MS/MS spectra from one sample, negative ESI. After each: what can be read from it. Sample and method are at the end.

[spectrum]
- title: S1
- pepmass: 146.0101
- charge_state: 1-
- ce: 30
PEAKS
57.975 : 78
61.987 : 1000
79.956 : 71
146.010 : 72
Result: Likely inorganic or metal-containing ion. Estimated probability 0.80. Observed at 14.9 min.

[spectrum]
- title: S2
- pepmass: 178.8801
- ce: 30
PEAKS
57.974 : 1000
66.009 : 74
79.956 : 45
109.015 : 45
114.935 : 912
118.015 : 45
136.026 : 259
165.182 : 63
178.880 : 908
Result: Likely inorganic or metal-containing ion. Estimated probability 0.80. Observed at 14.8 min.

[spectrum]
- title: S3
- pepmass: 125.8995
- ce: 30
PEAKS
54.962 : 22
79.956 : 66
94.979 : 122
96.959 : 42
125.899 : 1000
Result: Likely inorganic or metal-containing ion. This scan alone may not settle the call. Estimated probability 0.78. The spectrum may be mixed. Observed at 14.9 min.

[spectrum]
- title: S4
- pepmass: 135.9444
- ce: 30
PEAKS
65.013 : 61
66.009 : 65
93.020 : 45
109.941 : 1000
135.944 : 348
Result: Likely inorganic or metal-containing ion. Estimated probability 0.80. Observed at 14.9 min.

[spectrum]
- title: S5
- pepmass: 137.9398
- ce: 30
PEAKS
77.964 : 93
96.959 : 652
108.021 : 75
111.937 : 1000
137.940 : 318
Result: Likely inorganic or metal-containing ion. Estimated probability 0.80. Observed at 14.9 min.

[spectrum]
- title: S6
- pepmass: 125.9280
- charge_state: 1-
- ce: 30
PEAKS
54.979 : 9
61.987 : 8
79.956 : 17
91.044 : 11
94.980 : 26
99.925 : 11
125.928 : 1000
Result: Likely inorganic or metal-containing ion. Estimated probability 0.80. Observed at 14.8 min.

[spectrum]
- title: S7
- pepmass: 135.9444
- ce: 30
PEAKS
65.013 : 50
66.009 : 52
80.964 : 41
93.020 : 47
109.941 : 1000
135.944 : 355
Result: Likely inorganic or metal-containing ion. Estimated probability 0.80. Observed at 14.8 min.

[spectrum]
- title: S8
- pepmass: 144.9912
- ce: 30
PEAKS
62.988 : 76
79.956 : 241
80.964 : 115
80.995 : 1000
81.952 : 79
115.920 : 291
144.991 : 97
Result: Likely inorganic or metal-containing ion. Estimated probability 0.80. Observed at 14.8 min.

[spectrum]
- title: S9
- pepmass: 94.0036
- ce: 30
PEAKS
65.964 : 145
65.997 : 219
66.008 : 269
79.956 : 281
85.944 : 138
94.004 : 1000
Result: Likely inorganic or metal-containing ion. This scan alone may not settle the call. Estimated probability 0.77. Observed at 14.8 min.

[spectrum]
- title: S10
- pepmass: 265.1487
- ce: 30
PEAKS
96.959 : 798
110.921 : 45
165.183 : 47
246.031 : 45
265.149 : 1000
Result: Ion formula C12H25O4S-; adduct and structure open. This scan alone may not settle the call. Observed at 14.8 min.

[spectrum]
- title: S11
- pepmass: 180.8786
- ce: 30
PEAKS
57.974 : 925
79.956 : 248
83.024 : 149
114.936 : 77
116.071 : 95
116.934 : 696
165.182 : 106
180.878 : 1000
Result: Likely inorganic or metal-containing ion. Estimated probability 0.80. Observed at 14.8 min.

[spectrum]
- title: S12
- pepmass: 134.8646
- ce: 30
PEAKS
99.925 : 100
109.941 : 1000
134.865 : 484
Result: Likely inorganic or metal-containing ion. Estimated probability 0.80. The spectrum may be mixed. Observed at 14.8 min.

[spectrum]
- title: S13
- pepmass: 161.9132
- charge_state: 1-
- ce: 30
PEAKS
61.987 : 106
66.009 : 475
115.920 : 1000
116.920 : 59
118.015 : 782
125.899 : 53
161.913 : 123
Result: Likely inorganic or metal-containing ion. Estimated probability 0.80. The spectrum may be mixed. Observed at 14.8 min.

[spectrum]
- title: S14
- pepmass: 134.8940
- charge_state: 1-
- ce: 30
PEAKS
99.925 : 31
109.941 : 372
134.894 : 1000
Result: Likely inorganic or metal-containing ion. Estimated probability 0.80. Observed at 14.8 min.

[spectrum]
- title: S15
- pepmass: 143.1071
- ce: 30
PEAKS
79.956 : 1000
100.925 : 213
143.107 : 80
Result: Likely inorganic or metal-containing ion. Estimated probability 0.80. The spectrum may be mixed. Observed at 14.8 min.

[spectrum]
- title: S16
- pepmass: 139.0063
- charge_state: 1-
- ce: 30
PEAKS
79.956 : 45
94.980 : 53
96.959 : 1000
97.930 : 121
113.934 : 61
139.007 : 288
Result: C3H7O4S-; most likely C3H8O4S as [M-H]-. No structure assigned. Observed at 14.9 min.

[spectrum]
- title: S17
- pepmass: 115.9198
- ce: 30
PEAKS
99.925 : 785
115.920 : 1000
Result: Likely inorganic or metal-containing ion. Estimated probability 0.80. Observed at 14.8 min.

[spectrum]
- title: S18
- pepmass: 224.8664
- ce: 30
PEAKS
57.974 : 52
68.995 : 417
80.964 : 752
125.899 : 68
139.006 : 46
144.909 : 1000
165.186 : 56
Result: Likely inorganic or metal-containing ion. Estimated probability 0.80. Observed at 14.8 min.

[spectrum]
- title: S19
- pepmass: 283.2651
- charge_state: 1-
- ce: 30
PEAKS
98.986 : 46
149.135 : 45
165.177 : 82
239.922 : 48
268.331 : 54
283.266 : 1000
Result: Best ion formula, uncertain: C18H35O2-. This scan alone may not settle the call. Observed at 14.8 min.

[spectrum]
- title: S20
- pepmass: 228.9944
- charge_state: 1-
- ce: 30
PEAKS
68.995 : 315
112.985 : 1000 = C2F3O2-
112.992 : 177
165.162 : 153
165.177 : 339
Result: Ion formula C4H3F6O4-; adduct and structure open. This scan alone may not settle the call. Estimated probability 0.93. Observed at 14.8 min.

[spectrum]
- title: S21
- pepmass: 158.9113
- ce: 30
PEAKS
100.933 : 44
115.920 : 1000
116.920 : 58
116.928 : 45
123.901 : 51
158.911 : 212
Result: Likely inorganic or metal-containing ion. Estimated probability 0.80. The spectrum may be mixed. Observed at 14.8 min.

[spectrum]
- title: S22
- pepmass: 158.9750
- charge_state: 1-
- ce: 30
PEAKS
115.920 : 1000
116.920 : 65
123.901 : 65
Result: Likely inorganic or metal-containing ion. Estimated probability 0.80. The spectrum may be mixed. Observed at 14.8 min.

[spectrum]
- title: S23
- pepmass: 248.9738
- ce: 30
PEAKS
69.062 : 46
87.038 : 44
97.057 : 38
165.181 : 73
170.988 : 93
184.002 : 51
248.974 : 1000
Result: Likely inorganic or metal-containing ion. This scan alone may not settle the call. Estimated probability 0.78. Observed at 14.9 min.

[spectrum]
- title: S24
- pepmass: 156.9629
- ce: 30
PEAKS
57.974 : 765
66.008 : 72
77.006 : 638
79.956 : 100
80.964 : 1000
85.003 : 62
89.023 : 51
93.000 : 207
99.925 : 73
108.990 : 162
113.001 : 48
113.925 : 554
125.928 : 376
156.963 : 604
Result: Likely inorganic or metal-containing ion. Estimated probability 0.80. Observed at 14.8 min.

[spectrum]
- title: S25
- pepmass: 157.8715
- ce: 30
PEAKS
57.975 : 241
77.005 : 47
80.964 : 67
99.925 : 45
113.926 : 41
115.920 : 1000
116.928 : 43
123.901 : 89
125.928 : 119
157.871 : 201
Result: Likely inorganic or metal-containing ion. Estimated probability 0.80. The spectrum may be mixed. Observed at 14.8 min.

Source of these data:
Species: Homo sapiens
Mass spectrometer: Thermo Q Exactive Orbitrap
Time: 24 h
Treatment: normoxia (control)
Method: negative mode, reversed phase
Strain: 5637 bladder cancer cell line
Material: cultured cells
Run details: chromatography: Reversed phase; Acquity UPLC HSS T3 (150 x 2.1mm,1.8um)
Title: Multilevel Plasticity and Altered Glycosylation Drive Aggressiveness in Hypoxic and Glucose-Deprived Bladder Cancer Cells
